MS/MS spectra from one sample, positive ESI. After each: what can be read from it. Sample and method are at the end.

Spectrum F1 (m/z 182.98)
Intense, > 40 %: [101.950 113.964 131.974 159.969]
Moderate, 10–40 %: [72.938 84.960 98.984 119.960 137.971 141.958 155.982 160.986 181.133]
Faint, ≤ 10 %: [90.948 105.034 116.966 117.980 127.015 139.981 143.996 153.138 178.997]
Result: Reads as inorganic or metal-containing ion. Confidence 0.80. Observed at 8.0 min.

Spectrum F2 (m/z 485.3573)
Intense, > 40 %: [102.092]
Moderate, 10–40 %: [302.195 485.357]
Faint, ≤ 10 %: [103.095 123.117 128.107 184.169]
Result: Fragments with one fitting formula: 128.107 C7H14NO+, 123.117 C9H15+, 102.092 C5H12NO+. Observed at 8.1 min.

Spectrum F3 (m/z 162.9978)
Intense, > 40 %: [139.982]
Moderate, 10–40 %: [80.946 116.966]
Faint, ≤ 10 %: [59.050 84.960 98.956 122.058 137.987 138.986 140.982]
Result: Reads as inorganic or metal-containing ion. Confidence 0.80. Observed at 8.0 min.

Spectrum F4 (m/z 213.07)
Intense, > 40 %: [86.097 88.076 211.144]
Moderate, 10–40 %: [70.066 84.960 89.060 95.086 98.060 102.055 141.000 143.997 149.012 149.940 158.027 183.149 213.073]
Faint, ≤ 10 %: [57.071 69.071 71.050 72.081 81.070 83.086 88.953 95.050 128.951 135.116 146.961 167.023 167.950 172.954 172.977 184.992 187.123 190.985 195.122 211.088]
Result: Fragments with one fitting formula: 102.055 C4H8NO2+, 98.060 C5H8NO+, 95.086 C7H11+, 95.050 C6H7O+, 88.076 C4H10NO+, 86.097 C5H12N+, 83.086 C6H11+, 81.070 C6H9+, 72.081 C4H10N+, 71.050 C4H7O+, 70.066 C4H8N+, 69.071 C5H9+. Possible markers: 86.097 (leucine or isoleucine immonium), 70.066 (proline immonium). Observed at 8.0 min.

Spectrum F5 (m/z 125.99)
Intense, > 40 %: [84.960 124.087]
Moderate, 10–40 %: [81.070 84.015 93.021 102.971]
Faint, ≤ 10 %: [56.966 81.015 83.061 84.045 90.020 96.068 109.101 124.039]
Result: Unassigned. Observed at 7.9 min.

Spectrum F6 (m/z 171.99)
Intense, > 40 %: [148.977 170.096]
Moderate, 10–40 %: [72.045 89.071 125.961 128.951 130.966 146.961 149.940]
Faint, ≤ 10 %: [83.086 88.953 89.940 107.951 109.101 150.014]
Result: Likely iron adduct ion: FeC2H9N2O2Na+. Confidence 0.89. Observed at 7.9 min.

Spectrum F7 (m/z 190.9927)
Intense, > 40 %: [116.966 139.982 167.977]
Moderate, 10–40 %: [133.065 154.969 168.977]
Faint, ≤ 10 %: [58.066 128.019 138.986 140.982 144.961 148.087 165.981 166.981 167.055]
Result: Reads as inorganic or metal-containing ion. Confidence 0.80. Observed at 8.1 min.

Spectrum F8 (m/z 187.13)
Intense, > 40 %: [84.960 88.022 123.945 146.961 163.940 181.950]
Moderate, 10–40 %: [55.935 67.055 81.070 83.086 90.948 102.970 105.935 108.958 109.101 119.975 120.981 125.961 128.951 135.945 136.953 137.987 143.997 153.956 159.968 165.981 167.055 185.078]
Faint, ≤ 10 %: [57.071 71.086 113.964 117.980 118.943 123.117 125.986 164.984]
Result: Unknown. Observed at 8.0 min.

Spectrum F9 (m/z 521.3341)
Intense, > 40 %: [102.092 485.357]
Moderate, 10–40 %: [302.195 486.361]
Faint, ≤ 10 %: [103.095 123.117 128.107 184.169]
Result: Fragments with one fitting formula: 123.117 C9H15+, 102.092 C5H12NO+. Observed at 8.1 min.

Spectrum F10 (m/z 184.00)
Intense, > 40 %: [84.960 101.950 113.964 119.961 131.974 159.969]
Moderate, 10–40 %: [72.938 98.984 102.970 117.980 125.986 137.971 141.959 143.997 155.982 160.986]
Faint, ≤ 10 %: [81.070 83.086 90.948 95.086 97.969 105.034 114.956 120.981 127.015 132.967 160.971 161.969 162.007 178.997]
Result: Reads as inorganic or metal-containing ion. Confidence 0.80. Observed at 8.0 min.

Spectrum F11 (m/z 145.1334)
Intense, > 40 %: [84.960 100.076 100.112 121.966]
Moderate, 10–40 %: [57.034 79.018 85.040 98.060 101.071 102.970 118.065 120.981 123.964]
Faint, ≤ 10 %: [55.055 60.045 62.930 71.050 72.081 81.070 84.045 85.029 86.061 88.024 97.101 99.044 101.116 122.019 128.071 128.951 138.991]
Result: Fragments with one fitting formula: 101.071 C4H9N2O+, 100.112 C6H14N+, 100.076 C5H10NO+, 86.061 C4H8NO+, 60.045 C2H6NO+. Observed at 7.9 min.

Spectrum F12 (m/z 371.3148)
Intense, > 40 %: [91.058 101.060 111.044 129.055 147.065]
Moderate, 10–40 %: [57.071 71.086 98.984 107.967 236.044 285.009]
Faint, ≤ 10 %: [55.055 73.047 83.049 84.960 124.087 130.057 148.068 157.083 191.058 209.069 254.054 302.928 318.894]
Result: Fragments with one fitting formula: 129.055 C6H9O3+, 124.087 C6H10N3+, 111.044 C6H7O2+, 101.060 C5H9O2+, 83.049 C5H7O+, 71.086 C5H11+, 57.071 C4H9+. Observed at 8.0 min.

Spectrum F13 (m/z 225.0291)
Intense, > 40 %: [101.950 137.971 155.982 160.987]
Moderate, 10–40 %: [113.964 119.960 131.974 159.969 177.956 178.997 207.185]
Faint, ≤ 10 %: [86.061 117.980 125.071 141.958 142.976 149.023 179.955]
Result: Reads as inorganic or metal-containing ion. A better scan would help confirm this. Confidence 0.78. Observed at 8.1 min.

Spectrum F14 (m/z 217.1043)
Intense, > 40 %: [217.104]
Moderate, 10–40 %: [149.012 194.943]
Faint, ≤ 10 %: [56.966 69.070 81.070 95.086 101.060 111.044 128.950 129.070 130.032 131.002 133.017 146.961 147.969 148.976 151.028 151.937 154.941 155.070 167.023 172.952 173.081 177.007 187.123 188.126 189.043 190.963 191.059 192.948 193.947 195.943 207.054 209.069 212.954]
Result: Fragments with one fitting formula: 81.070 C6H9+. Observed at 8.1 min.

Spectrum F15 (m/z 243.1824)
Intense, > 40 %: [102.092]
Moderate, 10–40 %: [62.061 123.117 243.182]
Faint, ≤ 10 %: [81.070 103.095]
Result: Fragments with one fitting formula: 123.117 C9H15+, 102.092 C5H12NO+, 81.070 C6H9+, 62.061 C2H8NO+. Observed at 8.1 min.

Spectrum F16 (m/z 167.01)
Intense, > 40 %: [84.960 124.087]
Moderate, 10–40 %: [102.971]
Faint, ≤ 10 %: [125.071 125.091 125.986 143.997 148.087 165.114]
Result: Likely calcium adduct ion: CaC5H7N2O2+. Confidence 0.89. Observed at 7.9 min.

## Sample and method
Organism: Nostoc punctiforme
Instrument: Q Exactive
Study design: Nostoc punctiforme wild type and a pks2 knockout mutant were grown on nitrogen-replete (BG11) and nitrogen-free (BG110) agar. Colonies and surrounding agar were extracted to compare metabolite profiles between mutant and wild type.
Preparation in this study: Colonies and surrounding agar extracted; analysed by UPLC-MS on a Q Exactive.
Sample: medium: BG11 agar (with nitrogen); strain: ATCC 29133 (PCC 73102); genotype: pks2 knockout; extract: colony and surrounding agar
Title: Nostoc punctiforme ATCC 29133
